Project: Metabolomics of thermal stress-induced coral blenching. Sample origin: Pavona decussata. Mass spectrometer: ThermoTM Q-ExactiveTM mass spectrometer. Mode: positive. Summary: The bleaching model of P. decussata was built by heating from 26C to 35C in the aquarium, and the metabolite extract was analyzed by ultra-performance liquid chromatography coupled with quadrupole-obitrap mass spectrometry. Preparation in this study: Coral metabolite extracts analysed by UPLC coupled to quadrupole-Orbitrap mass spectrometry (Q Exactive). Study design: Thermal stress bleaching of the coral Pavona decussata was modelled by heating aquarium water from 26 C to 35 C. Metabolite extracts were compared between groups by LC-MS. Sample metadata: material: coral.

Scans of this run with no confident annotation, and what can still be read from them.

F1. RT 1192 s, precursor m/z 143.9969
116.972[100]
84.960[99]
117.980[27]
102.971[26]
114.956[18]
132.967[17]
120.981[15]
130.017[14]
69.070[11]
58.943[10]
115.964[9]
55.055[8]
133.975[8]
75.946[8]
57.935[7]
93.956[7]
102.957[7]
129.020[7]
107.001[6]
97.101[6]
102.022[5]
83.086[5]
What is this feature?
Likely inorganic or metal-containing ion. (p = 0.80)

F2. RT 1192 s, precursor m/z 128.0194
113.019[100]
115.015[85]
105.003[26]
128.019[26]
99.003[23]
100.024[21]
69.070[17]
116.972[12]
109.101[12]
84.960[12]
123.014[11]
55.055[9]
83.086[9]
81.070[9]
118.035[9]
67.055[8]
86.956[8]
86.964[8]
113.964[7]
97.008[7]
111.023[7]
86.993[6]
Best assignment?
Losses from the precursor: CO to 100.024.

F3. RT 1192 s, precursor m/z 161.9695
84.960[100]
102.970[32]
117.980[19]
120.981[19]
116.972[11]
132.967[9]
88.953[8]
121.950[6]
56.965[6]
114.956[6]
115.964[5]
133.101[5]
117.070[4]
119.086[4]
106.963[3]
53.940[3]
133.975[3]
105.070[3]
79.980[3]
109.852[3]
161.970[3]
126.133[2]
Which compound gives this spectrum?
Likely inorganic or metal-containing ion. (p = 0.80)

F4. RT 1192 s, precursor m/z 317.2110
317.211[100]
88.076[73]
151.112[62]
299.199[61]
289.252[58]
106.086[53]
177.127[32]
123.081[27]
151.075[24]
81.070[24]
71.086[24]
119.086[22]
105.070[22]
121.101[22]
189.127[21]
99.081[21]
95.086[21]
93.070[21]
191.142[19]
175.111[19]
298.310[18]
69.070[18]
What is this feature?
Small ions: 151.112 C10H15O+, 123.081 C8H11O+, 121.101 C9H13+, 119.086 C9H11+, 106.086 C4H12NO2+, 105.070 C8H9+, 99.081 C6H11O+, 95.086 C7H11+, 93.070 C7H9+, 88.076 C4H10NO+, 81.070 C6H9+, 71.086 C5H11+, 69.070 C5H9+.

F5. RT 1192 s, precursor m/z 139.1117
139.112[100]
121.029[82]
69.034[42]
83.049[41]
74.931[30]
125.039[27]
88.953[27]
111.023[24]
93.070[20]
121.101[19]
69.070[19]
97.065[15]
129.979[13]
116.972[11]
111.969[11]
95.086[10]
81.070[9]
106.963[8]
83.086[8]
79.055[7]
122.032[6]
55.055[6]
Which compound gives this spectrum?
Ion formula C9H15O+; adduct and structure open.

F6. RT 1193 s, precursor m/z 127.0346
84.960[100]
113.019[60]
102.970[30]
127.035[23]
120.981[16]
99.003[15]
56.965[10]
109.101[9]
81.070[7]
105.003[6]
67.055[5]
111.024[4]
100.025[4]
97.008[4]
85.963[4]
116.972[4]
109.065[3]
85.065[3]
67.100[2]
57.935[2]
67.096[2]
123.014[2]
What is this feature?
Losses from the precursor: C2H4 to 99.003.

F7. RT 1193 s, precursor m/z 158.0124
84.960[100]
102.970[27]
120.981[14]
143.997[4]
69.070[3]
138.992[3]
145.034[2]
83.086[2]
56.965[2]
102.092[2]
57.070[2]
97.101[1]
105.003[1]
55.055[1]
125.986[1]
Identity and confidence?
Reads as calcium adduct ion (CaC4H8NO3+). (p = 0.67)

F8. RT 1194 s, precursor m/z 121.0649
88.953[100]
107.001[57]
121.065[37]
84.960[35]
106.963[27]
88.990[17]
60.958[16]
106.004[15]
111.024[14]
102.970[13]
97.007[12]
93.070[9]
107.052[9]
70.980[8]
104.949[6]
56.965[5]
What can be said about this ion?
Tentative composition C8H9O+. Possibly formed in the source. Some main peaks are unassigned, so the spectrum may be mixed.
